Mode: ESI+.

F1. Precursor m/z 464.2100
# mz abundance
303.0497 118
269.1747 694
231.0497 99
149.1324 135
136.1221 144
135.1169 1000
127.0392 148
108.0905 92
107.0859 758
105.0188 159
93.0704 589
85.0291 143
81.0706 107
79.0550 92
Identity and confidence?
Low-mass fragments fit 149.1324 C11H17+, 135.1169 C10H15+, 107.0859 C8H11+, 105.0188 C3H5O4+, 93.0704 C7H9+, 85.0291 C4H5O2+, 81.0706 C6H9+, 79.0550 C6H7+. Retention time: 3.3 min.

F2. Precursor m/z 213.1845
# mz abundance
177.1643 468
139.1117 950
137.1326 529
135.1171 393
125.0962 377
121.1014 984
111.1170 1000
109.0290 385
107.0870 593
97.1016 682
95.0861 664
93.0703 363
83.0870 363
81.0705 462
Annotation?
Precursor loses 2 H2O to 177.1643. Fragments: 139.1117 C9H15O+, 111.1170 C8H15+. Tentatively delta-Tridecalactone, CCCCCCCCC1CCCC(=O)O1 or a related isomer (C13H24O2, [M+H]+). Confidence 0.56. Retention time: 3.1 min.

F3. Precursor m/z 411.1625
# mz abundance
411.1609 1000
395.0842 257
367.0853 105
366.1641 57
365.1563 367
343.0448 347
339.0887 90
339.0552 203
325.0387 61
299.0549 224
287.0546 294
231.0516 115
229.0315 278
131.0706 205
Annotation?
Precursor loses CH2O2 to 365.1563. Retention time: 3.3 min.

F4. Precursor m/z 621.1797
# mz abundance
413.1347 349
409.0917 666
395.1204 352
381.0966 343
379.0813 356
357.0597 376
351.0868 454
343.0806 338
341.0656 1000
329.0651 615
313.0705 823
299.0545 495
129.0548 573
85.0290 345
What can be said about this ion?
Ion C29H33O15+, likely [M+H]+ of C29H32O15; structure open. A better scan would help confirm this. Confidence 0.87. Retention time: 3.4 min.

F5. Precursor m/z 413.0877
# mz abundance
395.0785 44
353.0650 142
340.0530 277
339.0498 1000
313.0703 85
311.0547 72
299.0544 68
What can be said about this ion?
Peaks explained: 353.0650 C19H13O7+, 339.0498 C18H11O7+, 313.0703 C17H13O6+, 311.0547 C17H11O6+. Ion formula probably C21H17O9+. May be an in-source fragment. Confidence 0.83. Retention time: 3.4 min.

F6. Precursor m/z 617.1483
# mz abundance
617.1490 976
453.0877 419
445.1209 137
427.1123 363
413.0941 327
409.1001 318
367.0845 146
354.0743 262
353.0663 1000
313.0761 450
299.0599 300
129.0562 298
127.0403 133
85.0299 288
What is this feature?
Tentatively 2''-O-rhamnosylisoorietin, CC1OC(OC2C(c3c(O)cc4oc(-c5ccc(O)c(O)c5)cc(=O)c4c3O)OC(CO)C(O)C2O)C(O)C(O)C1O or a related isomer (C27H30O15, [M+Na]+). Confidence 0.68. Retention time: 3.5 min.

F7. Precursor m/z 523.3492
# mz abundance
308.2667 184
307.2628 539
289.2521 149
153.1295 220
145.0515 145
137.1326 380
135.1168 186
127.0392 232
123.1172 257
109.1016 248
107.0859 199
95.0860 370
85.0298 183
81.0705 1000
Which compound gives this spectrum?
Low-mass fragments fit 137.1326 C10H17+, 135.1168 C10H15+, 123.1172 C9H15+, 109.1016 C8H13+, 107.0859 C8H11+, 95.0860 C7H11+, 81.0705 C6H9+. Retention time: 3.2 min.

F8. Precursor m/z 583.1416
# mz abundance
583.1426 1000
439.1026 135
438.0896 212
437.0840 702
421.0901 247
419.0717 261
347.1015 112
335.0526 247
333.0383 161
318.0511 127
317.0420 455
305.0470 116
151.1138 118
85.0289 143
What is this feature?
Precursor loses C6H10O4 to 437.0840, C6H10O5 to 421.0901. Fragment formulas: 437.0840 C21H18NaO9+, 421.0901 C21H18NaO8+, 335.0526 C17H12NaO6+, 317.0420 C17H10NaO5+, 85.0289 C4H5O2+. Ion C27H28NaO13+, likely [M+Na]+ of C27H28O13; structure open. Confidence 0.96. Retention time: 3.1 min.
Structure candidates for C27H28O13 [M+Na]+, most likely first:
  0.28 Apimaysin, CC1OC(c2c(O)cc3oc(-c4ccc(O)cc4)cc(=O)c3c2O)C(OC2OC(C)C(O)C(O)C2O)C(O)C1=O
  0.06 CC1OC(c2c(O)cc(O)c3c(=O)cc(-c4ccc(O)cc4)oc23)C(OC2OC(C)C(O)C(O)C2O)C(O)C1=O (in silico)
  0.66 not listed

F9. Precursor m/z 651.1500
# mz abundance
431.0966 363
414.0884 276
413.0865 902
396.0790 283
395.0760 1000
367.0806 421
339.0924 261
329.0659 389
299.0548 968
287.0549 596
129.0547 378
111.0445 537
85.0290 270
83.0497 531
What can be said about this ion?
Low-mass fragments fit 111.0445 C6H7O2+, 85.0290 C4H5O2+, 83.0497 C5H7O+. Retention time: 3.2 min.

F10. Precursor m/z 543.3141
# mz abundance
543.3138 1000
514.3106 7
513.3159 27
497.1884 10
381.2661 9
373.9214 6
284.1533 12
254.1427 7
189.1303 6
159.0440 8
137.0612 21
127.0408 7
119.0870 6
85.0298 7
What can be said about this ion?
Ion formula probably C26H48NaO10+. A better scan would help confirm this. Retention time: 3.2 min.

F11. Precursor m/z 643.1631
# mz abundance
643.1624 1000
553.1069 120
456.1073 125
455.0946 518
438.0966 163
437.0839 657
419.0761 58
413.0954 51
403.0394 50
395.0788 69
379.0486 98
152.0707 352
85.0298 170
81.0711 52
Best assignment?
Tentatively CC(=O)OC1C(OC2C(c3c(O)cc4oc(-c5ccc(O)cc5)cc(=O)c4c3O)OC(CO)C(O)C2O)OC(C)C(O)C1O or a related isomer (C29H32O15, [M+Na]+). Confidence 0.52. Retention time: 3.2 min.

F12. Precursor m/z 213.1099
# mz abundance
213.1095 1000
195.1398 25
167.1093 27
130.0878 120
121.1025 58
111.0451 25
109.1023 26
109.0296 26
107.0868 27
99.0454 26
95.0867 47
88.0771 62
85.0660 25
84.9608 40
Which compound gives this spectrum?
Ion formula probably C9H18NaO4+. Another ion of the same compound would help confirm this. Retention time: 3.3 min.

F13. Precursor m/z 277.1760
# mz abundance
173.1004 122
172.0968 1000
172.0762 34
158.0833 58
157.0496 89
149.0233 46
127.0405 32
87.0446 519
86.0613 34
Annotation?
Ion formula probably C12H25N2O5+. Confidence 0.90. Retention time: 3.5 min.

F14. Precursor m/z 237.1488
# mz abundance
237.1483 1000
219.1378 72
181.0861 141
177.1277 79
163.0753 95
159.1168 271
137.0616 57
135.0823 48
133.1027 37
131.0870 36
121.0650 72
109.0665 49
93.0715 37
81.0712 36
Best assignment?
Precursor loses H2O to 219.1378, C4H8 to 181.0861, C2H4O2 to 177.1277. Ion C14H21O3+, likely [M+H]+ of C14H20O3; structure open. A better scan would help confirm this. Confidence 0.83. Retention time: 3.3 min.

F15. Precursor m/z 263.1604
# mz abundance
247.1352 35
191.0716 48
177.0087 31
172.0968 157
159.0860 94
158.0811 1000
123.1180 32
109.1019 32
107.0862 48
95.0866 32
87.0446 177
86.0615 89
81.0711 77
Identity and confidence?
Precursor loses C3H9NO2 to 172.0968. Ion formula probably C11H23N2O5+. Confidence 0.80. Retention time: 3.4 min.
Structure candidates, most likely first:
  0.06 NCCOCCOCCNC(=O)CCCC(=O)O as [M+H]+
  0.06 2-(butanoylamino)-5-ethoxy-5-oxopentanoic acid, CCCC(=O)NC(CCC(=O)OCC)C(=O)O as [M+NH4]+
  0.88 not listed

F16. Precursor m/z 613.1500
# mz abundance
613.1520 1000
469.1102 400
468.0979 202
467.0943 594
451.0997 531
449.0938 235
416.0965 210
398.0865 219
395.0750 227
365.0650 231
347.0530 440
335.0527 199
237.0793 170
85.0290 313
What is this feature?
Precursor loses C6H10O4 to 467.0943, C6H10O5 to 451.0997. Low-mass fragments fit 85.0290 C4H5O2+. Retention time: 3.2 min.

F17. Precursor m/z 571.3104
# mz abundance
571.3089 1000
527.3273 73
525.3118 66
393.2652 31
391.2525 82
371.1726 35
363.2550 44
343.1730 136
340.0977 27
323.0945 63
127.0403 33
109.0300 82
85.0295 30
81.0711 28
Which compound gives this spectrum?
Low-mass fragments fit 85.0295 C4H5O2+. Retention time: 3.4 min.

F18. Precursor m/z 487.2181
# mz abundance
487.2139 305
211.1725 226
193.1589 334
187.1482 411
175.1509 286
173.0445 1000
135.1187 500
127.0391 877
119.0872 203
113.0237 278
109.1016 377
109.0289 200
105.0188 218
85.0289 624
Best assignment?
Low-mass fragments fit 113.0237 C5H5O3+, 109.1016 C8H13+, 109.0289 C6H5O2+, 105.0188 C3H5O4+, 85.0289 C4H5O2+. Retention time: 3.5 min.

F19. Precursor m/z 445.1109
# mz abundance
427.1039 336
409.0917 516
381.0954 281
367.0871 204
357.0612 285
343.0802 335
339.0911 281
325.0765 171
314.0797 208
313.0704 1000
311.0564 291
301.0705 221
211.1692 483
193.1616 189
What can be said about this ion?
Precursor loses 2 H2O to 409.0917, CH2O2 + H2O to 381.0954, C5H8O4 to 313.0704. Candidate ion formulas, none certain: C14H25N2O12S+ (81% of fragment height). Retention time: 3.2 min.

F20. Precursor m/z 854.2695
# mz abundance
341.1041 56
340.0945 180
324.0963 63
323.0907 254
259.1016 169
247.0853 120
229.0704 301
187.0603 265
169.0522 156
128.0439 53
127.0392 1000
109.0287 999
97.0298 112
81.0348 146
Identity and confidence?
Fragment formulas: 127.0392 C6H7O3+, 109.0287 C6H5O2+. Ion formula probably C38H48NO21+. Confidence 0.51. Retention time: 3.3 min.

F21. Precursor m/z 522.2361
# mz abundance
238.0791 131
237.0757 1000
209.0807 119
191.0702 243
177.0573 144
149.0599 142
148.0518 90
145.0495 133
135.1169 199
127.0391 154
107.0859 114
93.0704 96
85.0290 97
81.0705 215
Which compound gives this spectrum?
Low-mass fragments fit 135.1169 C10H15+, 107.0859 C8H11+, 93.0704 C7H9+, 85.0290 C4H5O2+, 81.0705 C6H9+. Retention time: 3.3 min.

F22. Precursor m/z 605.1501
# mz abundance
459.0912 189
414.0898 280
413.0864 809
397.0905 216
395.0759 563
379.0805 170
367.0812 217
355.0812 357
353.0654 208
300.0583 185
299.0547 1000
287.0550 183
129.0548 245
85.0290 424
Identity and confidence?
Precursor loses C6H10O4 to 459.0912. Ion C28H29O15+, likely [M+H]+ of C28H28O15; structure open. Confidence 0.81. Retention time: 3.3 min.

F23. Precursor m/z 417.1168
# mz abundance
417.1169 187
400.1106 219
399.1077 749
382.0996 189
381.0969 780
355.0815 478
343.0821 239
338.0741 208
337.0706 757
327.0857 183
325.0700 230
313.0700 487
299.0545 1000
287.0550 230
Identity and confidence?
Precursor loses H2O to 399.1077, 2 H2O to 381.0969. Peaks explained: 381.0969 C21H17O7+, 337.0706 C19H13O6+, 299.0545 C16H11O6+. Tentatively CC1OC(c2c(O)cc(O)c3c(=O)cc(-c4ccc(O)c(O)c4)oc23)CC(O)C1O or a related isomer (C21H20O9, [M+H]+). Likely class: Flavonoids. Confidence 0.50. Retention time: 3.4 min.
Structure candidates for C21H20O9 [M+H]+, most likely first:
  0.13 CC1OC(c2c(O)cc(O)c3c(=O)cc(-c4ccc(O)c(O)c4)oc23)CC(O)C1O
  0.04 CC1OC(c2c(O)cc3oc(-c4ccc(O)c(O)c4)cc(=O)c3c2O)CC(O)C1O
  0.83 not listed

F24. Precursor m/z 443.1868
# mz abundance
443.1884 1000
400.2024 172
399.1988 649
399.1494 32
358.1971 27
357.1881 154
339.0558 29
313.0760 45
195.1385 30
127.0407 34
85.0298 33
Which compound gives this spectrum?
Precursor loses CO2 to 399.1988, C3H2O3 to 357.1881. Ion C19H32NaO10+, likely [M+Na]+ of C19H32O10; structure open. Another ion of the same compound would help confirm this. Confidence 0.83. Retention time: 3.4 min.

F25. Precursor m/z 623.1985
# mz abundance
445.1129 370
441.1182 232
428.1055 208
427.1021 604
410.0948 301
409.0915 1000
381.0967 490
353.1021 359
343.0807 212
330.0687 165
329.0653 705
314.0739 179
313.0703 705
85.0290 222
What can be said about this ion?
Assigned ions: 427.1021 C22H19O9+, 329.0653 C17H13O7+, 313.0703 C17H13O6+. Ion C29H35O15+, likely [M+H]+ of C29H34O15; structure open. Confidence 0.92. Retention time: 3.3 min.

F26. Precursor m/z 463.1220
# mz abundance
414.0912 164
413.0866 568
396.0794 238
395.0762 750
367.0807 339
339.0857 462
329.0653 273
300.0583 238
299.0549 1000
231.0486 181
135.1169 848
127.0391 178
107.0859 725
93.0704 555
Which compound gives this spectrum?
Ion formula probably C22H23O11+. Confidence 0.81. Retention time: 3.2 min.

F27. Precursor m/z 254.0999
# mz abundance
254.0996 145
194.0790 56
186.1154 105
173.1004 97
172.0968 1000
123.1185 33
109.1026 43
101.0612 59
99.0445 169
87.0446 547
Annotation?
[M+Na]+ of C10H17NO5; best candidate, uncertain: 2-[acetyl(2-acetyloxyethyl)amino]ethyl acetate, CC(=O)OCCN(CCOC(C)=O)C(C)=O. Confidence 0.64. Retention time: 3.3 min.
Structure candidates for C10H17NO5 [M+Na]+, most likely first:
  0.64 2-[acetyl(2-acetyloxyethyl)amino]ethyl acetate, CC(=O)OCCN(CCOC(C)=O)C(C)=O
  0.36 not listed

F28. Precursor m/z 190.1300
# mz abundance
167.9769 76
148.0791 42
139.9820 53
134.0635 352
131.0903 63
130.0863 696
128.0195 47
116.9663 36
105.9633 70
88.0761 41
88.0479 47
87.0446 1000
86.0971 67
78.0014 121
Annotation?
Unknown. Retention time: 3.5 min.

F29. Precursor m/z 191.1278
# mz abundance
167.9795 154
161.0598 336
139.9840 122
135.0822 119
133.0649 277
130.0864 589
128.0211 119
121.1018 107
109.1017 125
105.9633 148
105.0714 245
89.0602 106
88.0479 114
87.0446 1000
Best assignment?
Main product ions: 109.1017 C8H13+, 89.0602 C4H9O2+, 87.0446 C4H7O2+. Ion C9H19O4+, likely [M+H]+ of C9H18O4; structure open. Some main peaks are unassigned, so the spectrum may be mixed. Retention time: 3.4 min.

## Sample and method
Organism: Zea mays
Instrument: Q-Exactive
Method: Q-Exactive LC-MS/MS
Health: infected
Study: 3D-Maize I
Accession: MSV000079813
